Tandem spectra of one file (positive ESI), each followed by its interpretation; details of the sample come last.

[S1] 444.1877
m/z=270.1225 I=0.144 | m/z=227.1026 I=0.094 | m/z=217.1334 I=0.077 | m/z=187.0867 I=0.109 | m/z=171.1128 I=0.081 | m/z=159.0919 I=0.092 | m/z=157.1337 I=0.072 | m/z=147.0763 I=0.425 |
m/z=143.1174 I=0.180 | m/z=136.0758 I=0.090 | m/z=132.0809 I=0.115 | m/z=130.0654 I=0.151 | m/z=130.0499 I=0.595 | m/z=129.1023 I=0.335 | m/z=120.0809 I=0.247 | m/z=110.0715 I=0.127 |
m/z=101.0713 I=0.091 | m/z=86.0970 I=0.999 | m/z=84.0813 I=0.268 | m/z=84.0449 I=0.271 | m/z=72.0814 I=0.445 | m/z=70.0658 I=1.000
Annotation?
Likely formula C21H25N5O6 ([M+H]+, ion C21H26N5O6+). Collision energy 35.
Possible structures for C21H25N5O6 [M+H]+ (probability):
- 0.12 NC(=O)CCC(NC(=O)C(Cc1c[nH]c2ccccc12)NC(=O)C1CCC(=O)N1)C(=O)O (in silico)
- 0.03 CC=C(NC(=O)C(Cc1c[nH]c2ccccc12)NC=O)C(=O)NC(CCC(N)=O)C(=O)O (in silico)
- 0.85 other
Assigned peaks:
- 70.0658 C4H8N+
- 72.0814 C4H10N+
- 84.0449 C4H6NO+
- 84.0813 C5H10N+
- 86.0970 C5H12N+
- 101.0713 C4H9N2O+
- 110.0715 C5H8N3+
- 120.0809 C8H10N+
- 129.1023 C6H13N2O+
- 130.0499 C5H8NO3+
- 130.0654 C9H8N+
- 132.0809 C9H10N+
- 136.0758 C8H10NO+
- 143.1174 C7H15N2O+
- 147.0763 C5H11N2O3+
- 157.1337 C8H17N2O+
- 159.0919 C10H11N2+
- 171.1128 C8H15N2O2+
- 187.0867 C11H11N2O+
- 217.1334 C13H17N2O+
- 227.1026 C10H15N2O4+

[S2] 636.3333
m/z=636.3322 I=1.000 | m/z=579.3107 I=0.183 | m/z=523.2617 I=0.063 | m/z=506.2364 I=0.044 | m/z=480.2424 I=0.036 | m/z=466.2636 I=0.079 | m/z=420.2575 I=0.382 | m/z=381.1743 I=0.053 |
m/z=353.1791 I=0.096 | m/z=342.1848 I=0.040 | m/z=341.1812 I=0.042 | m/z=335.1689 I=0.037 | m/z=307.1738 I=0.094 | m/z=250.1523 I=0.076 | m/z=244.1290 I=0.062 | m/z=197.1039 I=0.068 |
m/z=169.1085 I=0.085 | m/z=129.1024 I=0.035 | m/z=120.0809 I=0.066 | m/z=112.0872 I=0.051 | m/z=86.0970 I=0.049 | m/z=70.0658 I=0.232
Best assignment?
Likely formula C27H47N7O9 ([M+Na]+, ion C27H47N7NaO9+). Another ion of the same compound would help confirm this. Collision energy 35.
Assigned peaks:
- 70.0658 C4H8N+
- 86.0970 C5H12N+
- 112.0872 C5H10N3+
- 120.0809 C8H10N+
- 129.1024 C6H13N2O+
- 169.1085 C7H13N4O+
- 197.1039 C8H13N4O2+
- 341.1812 C14H29O9+
- 523.2617 C22H38N5NaO8+•
- 579.3107 C25H44N6NaO8+ (loss of C2H3NO)
- 636.3322 C27H47N7NaO9+ precursor

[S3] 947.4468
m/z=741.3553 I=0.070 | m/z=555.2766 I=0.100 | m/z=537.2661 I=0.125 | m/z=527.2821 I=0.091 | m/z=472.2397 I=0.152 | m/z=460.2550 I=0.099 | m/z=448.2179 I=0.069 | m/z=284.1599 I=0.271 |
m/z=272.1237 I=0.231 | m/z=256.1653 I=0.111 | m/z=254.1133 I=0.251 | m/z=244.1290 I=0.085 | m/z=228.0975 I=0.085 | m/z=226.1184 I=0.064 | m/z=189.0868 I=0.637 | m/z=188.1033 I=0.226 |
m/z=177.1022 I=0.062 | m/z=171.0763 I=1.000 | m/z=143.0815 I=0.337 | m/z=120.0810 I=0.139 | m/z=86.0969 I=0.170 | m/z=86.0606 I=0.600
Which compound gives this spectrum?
Tentatively CC(C)CC(NC(=O)CNC(=O)C1CC(O)CN1C(=O)C(NC(=O)CNC(=O)C1CC(O)CN1C(=O)C(Cc1ccccc1)NC(=O)CN)C(C)O)C(=O)N1CC(O)CC1C(=O)NCC(=O)O or a related isomer (C42H62N10O15, [M+H]+). Class: Carboxylic acids and derivatives. Collision energy 35.
Possible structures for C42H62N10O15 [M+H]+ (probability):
- 0.56 CC(C)CC(NC(=O)CNC(=O)C1CC(O)CN1C(=O)C(NC(=O)CNC(=O)C1CC(O)CN1C(=O)C(Cc1ccccc1)NC(=O)CN)C(C)O)C(=O)N1CC(O)CC1C(=O)NCC(=O)O
- 0.44 other
Assigned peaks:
- 86.0606 C4H8NO+
- 86.0969 C5H12N+
- 120.0810 C8H10N+
- 143.0815 C6H11N2O2+
- 171.0763 C7H11N2O3+
- 177.1022 C10H13N2O+
- 188.1033 C7H14N3O3+
- 189.0868 C7H13N2O4+
- 226.1184 C10H16N3O3+
- 228.0975 C9H14N3O4+
- 244.1290 C10H18N3O4+
- 254.1133 C11H16N3O4+
- 256.1653 C12H22N3O3+
- 272.1237 C11H18N3O5+
- 448.2179 C20H34NO10+

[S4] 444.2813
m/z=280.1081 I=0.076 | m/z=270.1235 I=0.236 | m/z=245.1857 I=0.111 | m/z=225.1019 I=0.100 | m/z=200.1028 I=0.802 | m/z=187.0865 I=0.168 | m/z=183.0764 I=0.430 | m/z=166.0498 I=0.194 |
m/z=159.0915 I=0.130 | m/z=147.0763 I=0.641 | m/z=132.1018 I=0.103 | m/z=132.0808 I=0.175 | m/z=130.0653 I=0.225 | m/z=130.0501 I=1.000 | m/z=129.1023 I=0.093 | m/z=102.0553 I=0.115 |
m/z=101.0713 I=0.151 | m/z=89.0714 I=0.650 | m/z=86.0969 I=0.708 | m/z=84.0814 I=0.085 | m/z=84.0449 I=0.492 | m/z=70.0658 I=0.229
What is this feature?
Small ions: 166.0498 C8H8NO3+, 159.0915 C10H11N2+, 147.0763 C5H11N2O3+, 132.1018 C6H14NO2+, 132.0808 C9H10N+, 130.0653 C9H8N+, 130.0501 C5H8NO3+, 129.1023 C6H13N2O+, 102.0553 C4H8NO2+, 101.0713 C4H9N2O+, 89.0714 C3H9N2O+, 86.0969 C5H12N+, 84.0814 C5H10N+, 84.0449 C4H6NO+. Possible markers: 130.0653 (indole methylene), 86.0969 (leucine or isoleucine immonium), 84.0449 (glutamate or glutamine fragment). No formula scored well. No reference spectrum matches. Collision energy 35.

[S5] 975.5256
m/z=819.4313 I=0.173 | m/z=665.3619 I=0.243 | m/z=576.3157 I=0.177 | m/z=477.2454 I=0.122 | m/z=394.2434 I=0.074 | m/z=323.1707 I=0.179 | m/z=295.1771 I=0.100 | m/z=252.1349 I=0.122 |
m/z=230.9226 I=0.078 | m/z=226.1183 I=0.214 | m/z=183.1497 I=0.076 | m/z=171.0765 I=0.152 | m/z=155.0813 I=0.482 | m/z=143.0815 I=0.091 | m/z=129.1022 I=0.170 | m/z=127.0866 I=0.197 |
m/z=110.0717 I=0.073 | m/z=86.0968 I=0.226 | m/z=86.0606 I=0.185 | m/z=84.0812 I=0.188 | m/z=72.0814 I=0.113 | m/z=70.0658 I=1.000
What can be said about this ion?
Small ions: 171.0765 C7H11N2O3+, 155.0813 C7H11N2O2+, 143.0815 C6H11N2O2+, 129.1022 C6H13N2O+, 127.0866 C6H11N2O+, 110.0717 C5H8N3+, 86.0968 C5H12N+, 86.0606 C4H8NO+, 84.0812 C5H10N+. Possible markers: 86.0968 (leucine or isoleucine immonium), 84.0812 (lysine or pipecolate immonium). No formula scored well. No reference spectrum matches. Collision energy 35.

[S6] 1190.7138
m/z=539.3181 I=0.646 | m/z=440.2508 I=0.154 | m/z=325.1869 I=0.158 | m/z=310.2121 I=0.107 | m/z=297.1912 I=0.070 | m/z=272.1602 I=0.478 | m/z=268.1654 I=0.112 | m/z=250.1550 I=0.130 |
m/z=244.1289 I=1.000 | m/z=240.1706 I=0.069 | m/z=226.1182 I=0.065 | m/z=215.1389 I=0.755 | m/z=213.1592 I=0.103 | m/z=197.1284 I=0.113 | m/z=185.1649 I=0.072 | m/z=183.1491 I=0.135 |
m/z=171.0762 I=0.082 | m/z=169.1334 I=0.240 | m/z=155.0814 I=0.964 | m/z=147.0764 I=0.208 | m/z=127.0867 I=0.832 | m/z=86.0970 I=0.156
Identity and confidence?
Small ions: 171.0762 C7H11N2O3+, 169.1334 C9H17N2O+, 155.0814 C7H11N2O2+, 147.0764 C5H11N2O3+, 127.0867 C6H11N2O+, 86.0970 C5H12N+. Possible markers: 86.0970 (leucine or isoleucine immonium). No formula scored well. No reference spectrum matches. Collision energy 35.

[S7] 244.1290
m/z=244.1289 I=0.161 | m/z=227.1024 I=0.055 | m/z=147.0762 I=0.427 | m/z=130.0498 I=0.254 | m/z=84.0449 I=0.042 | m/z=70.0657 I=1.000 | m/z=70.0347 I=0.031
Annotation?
[M+H]+ of C10H17N3O4; probably Pro-Gln, NC(=O)CCC(NC(=O)C1CCCN1)C(=O)O or a near isomer. Class: Carboxylic acids and derivatives. Collision energy 35.
Possible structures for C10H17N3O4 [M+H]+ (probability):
- 0.84 Pro-Gln, NC(=O)CCC(NC(=O)C1CCCN1)C(=O)O
- 0.16 other
Assigned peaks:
- 70.0657 C4H8N+
- 84.0449 C4H6NO+
- 130.0498 C5H8NO3+
- 147.0762 C5H11N2O3+ (loss of C5H7NO)
- 227.1024 C10H15N2O4+ (loss of NH3)
- 244.1289 C10H18N3O4+ precursor

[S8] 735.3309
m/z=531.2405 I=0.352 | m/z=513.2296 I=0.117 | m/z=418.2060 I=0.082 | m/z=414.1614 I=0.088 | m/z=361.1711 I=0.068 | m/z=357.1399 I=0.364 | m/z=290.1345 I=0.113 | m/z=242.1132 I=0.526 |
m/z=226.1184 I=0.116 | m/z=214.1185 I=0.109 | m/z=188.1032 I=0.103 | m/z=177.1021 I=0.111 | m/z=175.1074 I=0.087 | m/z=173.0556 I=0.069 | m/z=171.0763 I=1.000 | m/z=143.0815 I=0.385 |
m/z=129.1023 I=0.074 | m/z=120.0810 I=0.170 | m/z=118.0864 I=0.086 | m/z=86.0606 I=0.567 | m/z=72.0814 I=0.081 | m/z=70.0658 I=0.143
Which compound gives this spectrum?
Likely formula C32H46N8O12 ([M+H]+, ion C32H47N8O12+). Collision energy 35.
Possible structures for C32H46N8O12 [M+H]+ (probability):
- 0.14 CC(NC(=O)CNC(=O)C1CC(O)CN1C(=O)C(Cc1ccccc1)NC(=O)CN)C(=O)NC(CC(=O)O)C(=O)NCC(=O)NC(C(=O)O)C(C)C (in silico)
- 0.86 other
Assigned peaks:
- 70.0658 C4H8N+
- 72.0814 C4H10N+
- 86.0606 C4H8NO+
- 118.0864 C5H12NO2+
- 120.0810 C8H10N+
- 129.1023 C6H13N2O+
- 143.0815 C6H11N2O2+
- 171.0763 C7H11N2O3+
- 173.0556 C6H9N2O4+
- 175.1074 C7H15N2O3+
- 177.1021 C10H13N2O+
- 188.1032 C7H14N3O3+
- 214.1185 C9H16N3O3+
- 226.1184 C10H16N3O3+
- 242.1132 C10H16N3O4+
- 290.1345 C11H20N3O6+
- 418.2060 C15H28N7O7+
- 513.2296 C21H33N6O9+
- 531.2405 C21H35N6O10+

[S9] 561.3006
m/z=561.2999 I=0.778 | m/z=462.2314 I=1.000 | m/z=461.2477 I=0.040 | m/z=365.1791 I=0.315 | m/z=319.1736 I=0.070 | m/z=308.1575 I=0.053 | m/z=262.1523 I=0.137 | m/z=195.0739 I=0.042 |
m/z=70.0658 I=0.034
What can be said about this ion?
Likely formula C25H42N6O7 ([M+Na]+, ion C25H42N6NaO7+). Collision energy 35.

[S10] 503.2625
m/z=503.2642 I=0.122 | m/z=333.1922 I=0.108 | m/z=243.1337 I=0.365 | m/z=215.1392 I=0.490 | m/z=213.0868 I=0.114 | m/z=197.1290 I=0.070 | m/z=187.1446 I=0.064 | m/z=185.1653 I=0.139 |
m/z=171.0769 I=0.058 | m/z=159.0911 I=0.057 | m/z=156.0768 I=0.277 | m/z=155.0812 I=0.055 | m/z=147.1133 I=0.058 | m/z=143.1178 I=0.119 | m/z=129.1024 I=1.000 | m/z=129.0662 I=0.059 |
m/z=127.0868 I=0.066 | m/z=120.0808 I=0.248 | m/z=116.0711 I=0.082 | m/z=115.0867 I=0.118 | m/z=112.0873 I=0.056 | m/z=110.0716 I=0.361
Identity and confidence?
Small ions: 171.0769 C7H11N2O3+, 156.0768 C6H10N3O2+, 147.1133 C6H15N2O2+, 143.1178 C7H15N2O+, 129.1024 C6H13N2O+, 129.0662 C5H9N2O2+, 127.0868 C6H11N2O+, 120.0808 C8H10N+, 116.0711 C5H10NO2+, 115.0867 C5H11N2O+, 112.0873 C5H10N3+, 110.0716 C5H8N3+. Possible markers: 120.0808 (phenylalanine immonium), 110.0716 (histidine immonium). Tentative formulas, best first: C22H40N4O7P+, score 0.19. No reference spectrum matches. Collision energy 35.

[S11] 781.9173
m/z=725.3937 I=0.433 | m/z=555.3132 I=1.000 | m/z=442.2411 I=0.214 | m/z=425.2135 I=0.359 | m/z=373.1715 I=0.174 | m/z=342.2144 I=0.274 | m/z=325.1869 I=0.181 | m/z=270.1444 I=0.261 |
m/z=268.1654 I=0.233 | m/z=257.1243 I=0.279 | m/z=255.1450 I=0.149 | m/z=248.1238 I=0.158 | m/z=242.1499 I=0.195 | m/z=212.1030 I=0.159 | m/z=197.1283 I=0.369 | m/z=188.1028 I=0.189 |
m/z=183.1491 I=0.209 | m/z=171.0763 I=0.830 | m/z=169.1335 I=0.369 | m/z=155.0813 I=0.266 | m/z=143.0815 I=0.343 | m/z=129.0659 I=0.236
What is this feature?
Small ions: 171.0763 C7H11N2O3+, 169.1335 C9H17N2O+, 155.0813 C7H11N2O2+, 143.0815 C6H11N2O2+, 129.0659 C5H9N2O2+. No formula scored well. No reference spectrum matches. Collision energy 35.

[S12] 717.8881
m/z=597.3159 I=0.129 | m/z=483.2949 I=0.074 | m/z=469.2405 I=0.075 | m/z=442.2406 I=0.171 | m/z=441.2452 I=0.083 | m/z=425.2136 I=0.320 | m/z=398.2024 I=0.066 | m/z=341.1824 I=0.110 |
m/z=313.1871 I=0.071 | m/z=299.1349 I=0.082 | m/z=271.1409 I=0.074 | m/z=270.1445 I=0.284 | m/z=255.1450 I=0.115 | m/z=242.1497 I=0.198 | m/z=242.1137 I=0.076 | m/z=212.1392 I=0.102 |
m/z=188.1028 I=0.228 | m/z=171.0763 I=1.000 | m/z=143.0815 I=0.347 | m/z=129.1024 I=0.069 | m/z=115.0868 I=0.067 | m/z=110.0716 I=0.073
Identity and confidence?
Small ions: 171.0763 C7H11N2O3+, 143.0815 C6H11N2O2+, 129.1024 C6H13N2O+, 115.0868 C5H11N2O+, 110.0716 C5H8N3+. No formula scored well. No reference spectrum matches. Collision energy 35.

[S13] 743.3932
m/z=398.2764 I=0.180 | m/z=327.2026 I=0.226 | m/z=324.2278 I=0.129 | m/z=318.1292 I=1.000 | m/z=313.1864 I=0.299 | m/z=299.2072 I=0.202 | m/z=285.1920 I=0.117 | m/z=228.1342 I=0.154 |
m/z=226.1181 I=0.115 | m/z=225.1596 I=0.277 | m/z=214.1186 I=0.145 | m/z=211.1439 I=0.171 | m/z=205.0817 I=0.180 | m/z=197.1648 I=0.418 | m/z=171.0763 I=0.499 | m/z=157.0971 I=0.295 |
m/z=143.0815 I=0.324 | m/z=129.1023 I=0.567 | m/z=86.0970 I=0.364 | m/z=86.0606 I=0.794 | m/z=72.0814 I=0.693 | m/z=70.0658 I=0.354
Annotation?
Small ions: 171.0763 C7H11N2O3+, 157.0971 C7H13N2O2+, 143.0815 C6H11N2O2+, 129.1023 C6H13N2O+, 86.0970 C5H12N+, 86.0606 C4H8NO+. Possible markers: 86.0970 (leucine or isoleucine immonium). No formula scored well. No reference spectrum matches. Collision energy 35.

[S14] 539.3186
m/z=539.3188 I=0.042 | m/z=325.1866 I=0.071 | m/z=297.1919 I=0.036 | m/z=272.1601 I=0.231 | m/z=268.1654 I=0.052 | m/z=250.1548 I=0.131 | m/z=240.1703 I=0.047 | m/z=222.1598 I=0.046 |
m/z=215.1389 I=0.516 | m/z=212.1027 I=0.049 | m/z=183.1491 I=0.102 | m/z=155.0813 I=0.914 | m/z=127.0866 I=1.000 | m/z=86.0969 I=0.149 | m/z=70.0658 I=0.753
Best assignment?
Tentatively CCC(C)C(NC(=O)C1CCCN1C(=O)CN)C(=O)NCC(=O)N1CCCC1C(=O)NC(C(=O)O)C(C)C or a related isomer (C25H42N6O7, [M+H]+). Class: Polypeptides. Collision energy 35.
Possible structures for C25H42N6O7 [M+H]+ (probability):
- 0.33 CCC(C)C(NC(=O)C1CCCN1C(=O)CN)C(=O)NCC(=O)N1CCCC1C(=O)NC(C(=O)O)C(C)C
- 0.05 CC(C)CC(NC(=O)C1CCCN1C(=O)CN)C(=O)NCC(=O)N1CCCC1C(=O)NC(C(=O)O)C(C)C (in silico)
- 0.62 other
Assigned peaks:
- 70.0658 C4H8N+
- 86.0969 C5H12N+
- 127.0866 C6H11N2O+
- 155.0813 C7H11N2O2+
- 183.1491 C10H19N2O+
- 212.1027 C9H14N3O3+
- 215.1389 C10H19N2O3+
- 222.1598 C12H20N3O+
- 240.1703 C12H22N3O2+
- 250.1548 C13H20N3O2+
- 268.1654 C13H22N3O3+
- 272.1601 C12H22N3O4+
- 325.1866 C15H25N4O4+
- 539.3188 C25H43N6O7+ precursor

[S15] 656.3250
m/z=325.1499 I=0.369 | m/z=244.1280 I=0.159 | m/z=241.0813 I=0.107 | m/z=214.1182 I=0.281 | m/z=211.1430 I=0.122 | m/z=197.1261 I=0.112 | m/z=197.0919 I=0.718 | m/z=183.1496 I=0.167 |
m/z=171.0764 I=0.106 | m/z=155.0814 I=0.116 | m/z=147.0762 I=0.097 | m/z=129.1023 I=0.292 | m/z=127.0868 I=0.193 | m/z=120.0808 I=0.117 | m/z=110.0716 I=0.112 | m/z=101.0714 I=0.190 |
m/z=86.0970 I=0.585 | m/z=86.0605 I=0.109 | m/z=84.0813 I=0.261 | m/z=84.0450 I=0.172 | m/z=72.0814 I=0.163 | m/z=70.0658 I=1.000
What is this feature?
Tentative composition C28H46N7O11+. This spectrum alone may not be enough to confirm it. Collision energy 35.
Assigned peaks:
- 70.0658 C4H8N+
- 72.0814 C4H10N+
- 84.0450 C4H6NO+
- 84.0813 C5H10N+
- 86.0605 C4H8NO+
- 86.0970 C5H12N+
- 101.0714 C4H9N2O+
- 110.0716 C5H8N3+
- 120.0808 C8H10N+
- 127.0868 C6H11N2O+
- 129.1023 C6H13N2O+
- 147.0762 C5H11N2O3+
- 155.0814 C7H11N2O2+
- 171.0764 C7H11N2O3+
- 183.1496 C10H19N2O+
- 197.0919 C9H13N2O3+
- 211.1430 C9H17N5O+•
- 214.1182 C9H16N3O3+
- 241.0813 C10H13N2O5+
- 244.1280 C8H16N6O3+•
- 325.1499 C13H25O9+

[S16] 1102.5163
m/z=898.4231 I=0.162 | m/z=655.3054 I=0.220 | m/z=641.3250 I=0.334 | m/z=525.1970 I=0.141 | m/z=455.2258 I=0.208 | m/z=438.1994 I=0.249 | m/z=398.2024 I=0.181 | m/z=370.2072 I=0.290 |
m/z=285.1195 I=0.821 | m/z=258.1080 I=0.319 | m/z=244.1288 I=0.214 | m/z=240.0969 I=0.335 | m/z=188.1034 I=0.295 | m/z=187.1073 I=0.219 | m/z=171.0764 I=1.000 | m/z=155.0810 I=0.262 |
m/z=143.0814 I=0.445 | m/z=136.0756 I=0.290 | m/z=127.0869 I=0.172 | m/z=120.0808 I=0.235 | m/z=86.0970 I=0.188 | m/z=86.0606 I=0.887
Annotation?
Small ions: 171.0764 C7H11N2O3+, 143.0814 C6H11N2O2+, 136.0756 C8H10NO+, 127.0869 C6H11N2O+, 120.0808 C8H10N+, 86.0970 C5H12N+, 86.0606 C4H8NO+. Possible markers: 136.0756 (tyrosine immonium), 120.0808 (phenylalanine immonium), 86.0970 (leucine or isoleucine immonium). No formula scored well. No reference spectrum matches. Collision energy 35.

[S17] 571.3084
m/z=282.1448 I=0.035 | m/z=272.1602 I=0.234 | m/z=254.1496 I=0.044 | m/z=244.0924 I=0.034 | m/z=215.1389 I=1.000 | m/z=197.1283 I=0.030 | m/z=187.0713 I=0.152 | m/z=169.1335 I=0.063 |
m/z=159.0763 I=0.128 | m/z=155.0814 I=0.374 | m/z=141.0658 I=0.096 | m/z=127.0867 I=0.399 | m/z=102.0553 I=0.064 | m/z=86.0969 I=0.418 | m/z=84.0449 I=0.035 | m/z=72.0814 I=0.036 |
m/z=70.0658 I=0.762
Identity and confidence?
Tentative composition C25H43N6O9+. This spectrum alone may not be enough to confirm it. Collision energy 35.
Assigned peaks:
- 70.0658 C4H8N+
- 86.0969 C5H12N+
- 102.0553 C4H8NO2+
- 127.0867 C6H11N2O+
- 141.0658 C6H9N2O2+
- 155.0814 C7H11N2O2+
- 159.0763 C6H11N2O3+
- 169.1335 C9H17N2O+
- 187.0713 C7H11N2O4+
- 215.1389 C10H19N2O3+
- 254.1496 C12H20N3O3+
- 272.1602 C12H22N3O4+

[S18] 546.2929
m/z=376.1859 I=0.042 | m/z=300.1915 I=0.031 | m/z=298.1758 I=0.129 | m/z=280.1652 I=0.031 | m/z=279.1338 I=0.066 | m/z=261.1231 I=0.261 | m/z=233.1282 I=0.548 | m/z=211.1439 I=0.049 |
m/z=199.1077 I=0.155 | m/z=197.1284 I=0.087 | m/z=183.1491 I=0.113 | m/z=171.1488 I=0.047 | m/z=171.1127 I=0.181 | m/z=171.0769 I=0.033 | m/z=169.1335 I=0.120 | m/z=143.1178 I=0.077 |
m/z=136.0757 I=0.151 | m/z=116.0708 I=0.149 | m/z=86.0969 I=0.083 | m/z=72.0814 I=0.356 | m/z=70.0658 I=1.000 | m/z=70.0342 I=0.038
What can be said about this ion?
Tentatively CC(N)C(=O)NC(C(=O)N1CCCC1C(=O)NC(Cc1ccc(O)cc1)C(=O)N1CCCC1C(=O)O)C(C)C or a related isomer (C27H39N5O7, [M+H]+). Class: Polypeptides. Collision energy 35.
Possible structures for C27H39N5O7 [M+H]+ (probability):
- 0.54 CC(N)C(=O)NC(C(=O)N1CCCC1C(=O)NC(Cc1ccc(O)cc1)C(=O)N1CCCC1C(=O)O)C(C)C
- 0.46 other
Assigned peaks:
- 70.0658 C4H8N+
- 72.0814 C4H10N+
- 86.0969 C5H12N+
- 116.0708 C5H10NO2+
- 136.0757 C8H10NO+
- 143.1178 C7H15N2O+
- 169.1335 C9H17N2O+
- 171.1127 C8H15N2O2+
- 171.1488 C9H19N2O+
- 183.1491 C10H19N2O+
- 197.1284 C10H17N2O2+
- 199.1077 C9H15N2O3+
- 211.1439 C11H19N2O2+
- 233.1282 C13H17N2O2+
- 261.1231 C14H17N2O3+
- 279.1338 C14H19N2O4+
- 298.1758 C14H24N3O4+

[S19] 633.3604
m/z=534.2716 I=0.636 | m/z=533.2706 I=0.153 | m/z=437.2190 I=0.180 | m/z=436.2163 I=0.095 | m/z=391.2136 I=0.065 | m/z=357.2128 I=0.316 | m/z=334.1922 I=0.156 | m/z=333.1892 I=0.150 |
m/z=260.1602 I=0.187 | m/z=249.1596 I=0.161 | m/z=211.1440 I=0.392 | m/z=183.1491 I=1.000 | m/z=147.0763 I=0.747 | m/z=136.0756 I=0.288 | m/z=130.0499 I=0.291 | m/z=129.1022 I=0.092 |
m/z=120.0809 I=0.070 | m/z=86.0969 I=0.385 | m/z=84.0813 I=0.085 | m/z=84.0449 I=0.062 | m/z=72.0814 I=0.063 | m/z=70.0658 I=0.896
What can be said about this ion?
Tentative composition C31H49N6O8+. Collision energy 35.
Assigned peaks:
- 70.0658 C4H8N+
- 72.0814 C4H10N+
- 84.0449 C4H6NO+
- 84.0813 C5H10N+
- 86.0969 C5H12N+
- 120.0809 C8H10N+
- 129.1022 C6H13N2O+
- 130.0499 C5H8NO3+
- 136.0756 C8H10NO+
- 147.0763 C5H11N2O3+
- 183.1491 C10H19N2O+
- 211.1440 C11H19N2O2+
- 249.1596 C14H21N2O2+
- 260.1602 C11H22N3O4+
- 333.1892 C12H25N6O5+
- 334.1922 C21H24N3O+
- 357.2128 C16H29N4O5+
- 437.2190 C26H31NO5+•
- 534.2716 C29H36N5O5+ (loss of C2H13NO3)

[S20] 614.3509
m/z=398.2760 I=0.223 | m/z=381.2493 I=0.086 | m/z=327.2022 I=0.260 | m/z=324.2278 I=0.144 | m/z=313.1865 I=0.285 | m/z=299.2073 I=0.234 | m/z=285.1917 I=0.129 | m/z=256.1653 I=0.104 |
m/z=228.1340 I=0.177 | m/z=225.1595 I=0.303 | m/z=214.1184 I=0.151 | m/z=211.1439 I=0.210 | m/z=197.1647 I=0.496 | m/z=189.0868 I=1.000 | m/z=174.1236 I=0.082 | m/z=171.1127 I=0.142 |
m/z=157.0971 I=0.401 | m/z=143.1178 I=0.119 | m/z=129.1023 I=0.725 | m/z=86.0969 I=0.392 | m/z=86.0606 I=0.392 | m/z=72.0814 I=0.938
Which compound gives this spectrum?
Likely formula C27H47N7O9 ([M+H]+, ion C27H48N7O9+). Collision energy 35.
Assigned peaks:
- 72.0814 C4H10N+
- 86.0606 C4H8NO+
- 86.0969 C5H12N+
- 129.1023 C6H13N2O+
- 143.1178 C7H15N2O+
- 157.0971 C7H13N2O2+
- 171.1127 C8H15N2O2+
- 174.1236 C7H16N3O2+
- 189.0868 C7H13N2O4+
- 197.1647 C11H21N2O+
- 211.1439 C11H19N2O2+
- 214.1184 C9H16N3O3+
- 225.1595 C12H21N2O2+
- 228.1340 C10H18N3O3+
- 256.1653 C12H22N3O3+
- 285.1917 C13H25N4O3+
- 299.2073 C14H27N4O3+
- 324.2278 C17H30N3O3+

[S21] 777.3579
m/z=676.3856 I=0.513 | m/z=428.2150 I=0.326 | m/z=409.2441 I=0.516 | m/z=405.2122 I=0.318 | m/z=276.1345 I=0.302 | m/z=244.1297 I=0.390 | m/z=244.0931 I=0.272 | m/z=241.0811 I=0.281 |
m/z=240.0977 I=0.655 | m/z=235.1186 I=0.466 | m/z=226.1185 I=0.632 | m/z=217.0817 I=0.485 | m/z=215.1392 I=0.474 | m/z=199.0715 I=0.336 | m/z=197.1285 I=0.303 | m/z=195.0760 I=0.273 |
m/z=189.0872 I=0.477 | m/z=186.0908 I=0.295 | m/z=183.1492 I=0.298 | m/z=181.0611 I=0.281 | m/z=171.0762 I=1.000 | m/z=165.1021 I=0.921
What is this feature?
Small ions: 171.0762 C7H11N2O3+, 165.1021 C9H13N2O+. No formula scored well. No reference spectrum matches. Collision energy 35.

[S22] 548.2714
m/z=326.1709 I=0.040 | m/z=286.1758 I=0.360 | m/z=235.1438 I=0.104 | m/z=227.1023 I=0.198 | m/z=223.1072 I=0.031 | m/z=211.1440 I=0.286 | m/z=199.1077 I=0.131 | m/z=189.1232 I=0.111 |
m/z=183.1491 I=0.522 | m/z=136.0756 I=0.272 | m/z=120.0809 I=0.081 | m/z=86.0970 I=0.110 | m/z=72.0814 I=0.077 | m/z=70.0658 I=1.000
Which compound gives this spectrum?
Small ions: 136.0756 C8H10NO+, 120.0809 C8H10N+, 86.0970 C5H12N+. Possible markers: 136.0756 (tyrosine immonium). No formula scored well. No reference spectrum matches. Collision energy 35.
